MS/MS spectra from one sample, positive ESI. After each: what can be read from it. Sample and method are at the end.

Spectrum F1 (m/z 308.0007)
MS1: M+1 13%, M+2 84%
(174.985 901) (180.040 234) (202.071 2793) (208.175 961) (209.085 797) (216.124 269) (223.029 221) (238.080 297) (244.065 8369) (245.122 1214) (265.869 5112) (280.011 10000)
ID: Reads as inorganic or metal-containing ion. A better scan would help confirm this. Estimated probability 0.78. RT = 5.8 min Energy setting: 35.

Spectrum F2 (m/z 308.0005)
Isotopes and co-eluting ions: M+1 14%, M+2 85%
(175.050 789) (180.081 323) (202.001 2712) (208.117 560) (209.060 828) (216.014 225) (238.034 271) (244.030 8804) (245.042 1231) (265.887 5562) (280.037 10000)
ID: Reads as inorganic or metal-containing ion. A better scan would help confirm this. Estimated probability 0.78. RT = 5.7 min Energy setting: 35.

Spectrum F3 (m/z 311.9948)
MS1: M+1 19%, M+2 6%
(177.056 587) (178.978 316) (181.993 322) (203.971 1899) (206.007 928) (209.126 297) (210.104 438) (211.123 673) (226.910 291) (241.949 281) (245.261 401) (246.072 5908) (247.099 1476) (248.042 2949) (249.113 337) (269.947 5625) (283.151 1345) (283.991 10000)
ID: Reads as metal adduct ion. A better scan would help confirm this. Estimated probability 0.69. RT = 5.6 min Energy setting: 35.

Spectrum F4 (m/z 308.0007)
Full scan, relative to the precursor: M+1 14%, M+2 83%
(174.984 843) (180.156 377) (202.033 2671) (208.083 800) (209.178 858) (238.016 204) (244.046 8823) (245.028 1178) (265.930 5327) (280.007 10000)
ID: Reads as inorganic or metal-containing ion. A better scan would help confirm this. Estimated probability 0.78. RT = 5.6 min Energy setting: 35.

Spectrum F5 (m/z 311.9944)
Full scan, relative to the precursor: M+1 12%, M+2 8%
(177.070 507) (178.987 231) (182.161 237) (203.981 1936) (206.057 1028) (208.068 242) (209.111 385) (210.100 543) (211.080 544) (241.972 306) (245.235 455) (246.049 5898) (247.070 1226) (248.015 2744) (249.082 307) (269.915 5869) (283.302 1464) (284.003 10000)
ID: Reads as metal adduct ion. A better scan would help confirm this. Estimated probability 0.69. RT = 5.7 min Energy setting: 35.

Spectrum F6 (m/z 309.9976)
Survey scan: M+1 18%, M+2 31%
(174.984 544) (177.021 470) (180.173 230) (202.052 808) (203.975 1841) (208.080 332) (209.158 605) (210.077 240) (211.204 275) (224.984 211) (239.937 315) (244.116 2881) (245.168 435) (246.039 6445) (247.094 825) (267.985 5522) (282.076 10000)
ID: Reads as inorganic or metal-containing ion. A better scan would help confirm this. Estimated probability 0.78. RT = 5.6 min Energy setting: 35.

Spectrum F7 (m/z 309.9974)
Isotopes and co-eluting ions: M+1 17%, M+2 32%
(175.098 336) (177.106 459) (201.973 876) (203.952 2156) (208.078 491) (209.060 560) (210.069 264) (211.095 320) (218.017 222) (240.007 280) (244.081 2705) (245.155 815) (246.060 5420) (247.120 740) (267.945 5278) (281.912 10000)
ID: Reads as inorganic or metal-containing ion. A better scan would help confirm this. Estimated probability 0.78. RT = 5.7 min Energy setting: 35.

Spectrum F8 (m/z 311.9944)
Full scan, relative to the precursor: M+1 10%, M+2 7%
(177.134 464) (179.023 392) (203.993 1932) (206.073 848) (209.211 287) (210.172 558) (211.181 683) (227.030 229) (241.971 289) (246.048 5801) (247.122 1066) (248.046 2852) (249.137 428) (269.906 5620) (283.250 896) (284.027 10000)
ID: Reads as inorganic or metal-containing ion. A better scan would help confirm this. Estimated probability 0.78. RT = 5.9 min Energy setting: 35.

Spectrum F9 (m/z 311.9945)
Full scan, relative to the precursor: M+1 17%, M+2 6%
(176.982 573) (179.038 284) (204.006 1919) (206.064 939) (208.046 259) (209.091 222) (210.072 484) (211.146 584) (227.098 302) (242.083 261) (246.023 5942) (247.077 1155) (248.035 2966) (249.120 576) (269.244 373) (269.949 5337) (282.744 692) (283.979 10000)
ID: Reads as metal adduct ion. A better scan would help confirm this. Estimated probability 0.69. RT = 5.7 min Energy setting: 35.

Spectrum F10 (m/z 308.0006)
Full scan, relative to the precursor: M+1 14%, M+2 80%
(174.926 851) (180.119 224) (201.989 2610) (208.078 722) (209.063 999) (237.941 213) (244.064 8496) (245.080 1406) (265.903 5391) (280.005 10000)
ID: Reads as inorganic or metal-containing ion. A better scan would help confirm this. Estimated probability 0.78. RT = 5.9 min Energy setting: 35.

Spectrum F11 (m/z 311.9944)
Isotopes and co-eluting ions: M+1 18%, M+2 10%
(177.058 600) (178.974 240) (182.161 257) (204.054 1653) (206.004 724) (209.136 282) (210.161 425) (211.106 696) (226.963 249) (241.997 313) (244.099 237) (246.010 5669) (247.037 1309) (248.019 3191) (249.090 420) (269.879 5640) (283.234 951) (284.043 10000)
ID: Reads as metal adduct ion. A better scan would help confirm this. Estimated probability 0.69. RT = 5.8 min Energy setting: 35.

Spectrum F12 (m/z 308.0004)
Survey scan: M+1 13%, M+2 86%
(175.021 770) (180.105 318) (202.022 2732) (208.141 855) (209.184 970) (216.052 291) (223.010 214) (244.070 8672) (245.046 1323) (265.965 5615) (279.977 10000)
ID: Reads as inorganic or metal-containing ion. Estimated probability 0.80. RT = 5.7 min Energy setting: 35.

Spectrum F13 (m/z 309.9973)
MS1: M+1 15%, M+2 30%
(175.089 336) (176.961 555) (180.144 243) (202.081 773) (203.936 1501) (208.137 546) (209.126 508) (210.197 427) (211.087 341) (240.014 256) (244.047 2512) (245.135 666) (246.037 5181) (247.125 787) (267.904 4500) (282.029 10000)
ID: Reads as inorganic or metal-containing ion. A better scan would help confirm this. Estimated probability 0.78. RT = 5.7 min Energy setting: 35.

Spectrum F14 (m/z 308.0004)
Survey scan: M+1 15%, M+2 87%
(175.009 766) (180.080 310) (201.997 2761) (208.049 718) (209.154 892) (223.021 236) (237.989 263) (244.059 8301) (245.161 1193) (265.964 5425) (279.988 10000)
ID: Reads as inorganic or metal-containing ion. A better scan would help confirm this. Estimated probability 0.78. RT = 5.7 min Energy setting: 35.

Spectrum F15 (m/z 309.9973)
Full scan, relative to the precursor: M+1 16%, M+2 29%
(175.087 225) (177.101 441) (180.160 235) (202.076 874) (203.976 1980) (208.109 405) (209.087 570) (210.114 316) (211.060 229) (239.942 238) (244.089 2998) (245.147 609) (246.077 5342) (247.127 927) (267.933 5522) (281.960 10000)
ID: Reads as inorganic or metal-containing ion. A better scan would help confirm this. Estimated probability 0.78. RT = 5.8 min Energy setting: 35.

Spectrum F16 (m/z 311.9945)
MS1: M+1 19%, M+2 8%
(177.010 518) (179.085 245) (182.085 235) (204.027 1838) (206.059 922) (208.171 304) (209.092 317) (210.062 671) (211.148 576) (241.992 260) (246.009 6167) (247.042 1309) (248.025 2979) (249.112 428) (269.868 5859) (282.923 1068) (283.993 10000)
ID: Reads as metal adduct ion. A better scan would help confirm this. Estimated probability 0.69. RT = 5.7 min Energy setting: 35.

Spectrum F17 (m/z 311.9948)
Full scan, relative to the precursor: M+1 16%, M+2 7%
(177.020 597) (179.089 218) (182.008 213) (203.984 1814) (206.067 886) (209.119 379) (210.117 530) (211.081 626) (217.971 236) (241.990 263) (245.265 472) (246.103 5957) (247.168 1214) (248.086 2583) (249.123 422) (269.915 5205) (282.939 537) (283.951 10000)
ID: Reads as inorganic or metal-containing ion. A better scan would help confirm this. Estimated probability 0.78. RT = 5.9 min Energy setting: 35.

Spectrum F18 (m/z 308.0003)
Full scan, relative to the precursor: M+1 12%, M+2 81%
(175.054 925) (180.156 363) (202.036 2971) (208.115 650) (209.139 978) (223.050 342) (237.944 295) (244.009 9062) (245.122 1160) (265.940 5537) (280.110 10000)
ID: Reads as inorganic or metal-containing ion. A better scan would help confirm this. Estimated probability 0.78. RT = 5.9 min Energy setting: 35.

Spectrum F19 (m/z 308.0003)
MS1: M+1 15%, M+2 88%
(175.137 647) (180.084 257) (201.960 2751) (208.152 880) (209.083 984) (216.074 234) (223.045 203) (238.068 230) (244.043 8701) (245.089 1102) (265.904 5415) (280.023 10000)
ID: Reads as inorganic or metal-containing ion. A better scan would help confirm this. Estimated probability 0.78. RT = 5.8 min Energy setting: 35.

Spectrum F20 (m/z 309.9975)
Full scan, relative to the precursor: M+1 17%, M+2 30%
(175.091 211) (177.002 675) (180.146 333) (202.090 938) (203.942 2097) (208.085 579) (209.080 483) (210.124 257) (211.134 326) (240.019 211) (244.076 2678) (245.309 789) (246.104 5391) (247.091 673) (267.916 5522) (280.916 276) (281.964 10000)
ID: Reads as inorganic or metal-containing ion. A better scan would help confirm this. Estimated probability 0.78. RT = 5.9 min Energy setting: 35.

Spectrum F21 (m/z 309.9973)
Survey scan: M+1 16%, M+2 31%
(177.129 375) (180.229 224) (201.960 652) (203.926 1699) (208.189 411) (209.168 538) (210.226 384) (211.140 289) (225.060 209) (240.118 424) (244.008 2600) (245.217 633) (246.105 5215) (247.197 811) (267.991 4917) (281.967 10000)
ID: Reads as inorganic or metal-containing ion. A better scan would help confirm this. Estimated probability 0.78. RT = 5.7 min Energy setting: 35.

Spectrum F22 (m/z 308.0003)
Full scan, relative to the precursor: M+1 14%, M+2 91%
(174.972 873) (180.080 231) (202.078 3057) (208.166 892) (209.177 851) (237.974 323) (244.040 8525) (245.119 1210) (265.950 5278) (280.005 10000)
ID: Reads as inorganic or metal-containing ion. A better scan would help confirm this. Estimated probability 0.78. RT = 5.7 min Energy setting: 35.

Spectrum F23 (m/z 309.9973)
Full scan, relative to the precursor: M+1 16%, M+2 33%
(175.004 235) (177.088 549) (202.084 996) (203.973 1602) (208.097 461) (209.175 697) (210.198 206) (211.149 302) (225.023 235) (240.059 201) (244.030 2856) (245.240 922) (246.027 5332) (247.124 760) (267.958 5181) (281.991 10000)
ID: Reads as inorganic or metal-containing ion. A better scan would help confirm this. Estimated probability 0.78. RT = 5.9 min Energy setting: 35.

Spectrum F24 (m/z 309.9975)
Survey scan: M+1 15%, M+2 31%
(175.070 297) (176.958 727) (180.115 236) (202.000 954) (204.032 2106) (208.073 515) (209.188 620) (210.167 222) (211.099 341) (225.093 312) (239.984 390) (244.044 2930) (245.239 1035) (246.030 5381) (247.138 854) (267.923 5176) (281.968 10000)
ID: Reads as inorganic or metal-containing ion. A better scan would help confirm this. Estimated probability 0.78. RT = 5.8 min Energy setting: 35.

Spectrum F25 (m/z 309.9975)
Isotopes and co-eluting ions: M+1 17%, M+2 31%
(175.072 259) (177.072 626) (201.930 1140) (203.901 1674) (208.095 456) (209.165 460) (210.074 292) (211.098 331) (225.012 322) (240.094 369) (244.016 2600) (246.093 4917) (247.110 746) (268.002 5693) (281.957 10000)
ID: Reads as inorganic or metal-containing ion. A better scan would help confirm this. Estimated probability 0.78. RT = 5.8 min Energy setting: 35.

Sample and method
Organism listed for the study: Brassica oleracea var. capitata
Mass spectrometer: LTQ-FT (Thermo Fisher Scientific)
Sample: organism: Brassica oleracea var. capitata; cultivar: K7-705; tissue: leaf
Title: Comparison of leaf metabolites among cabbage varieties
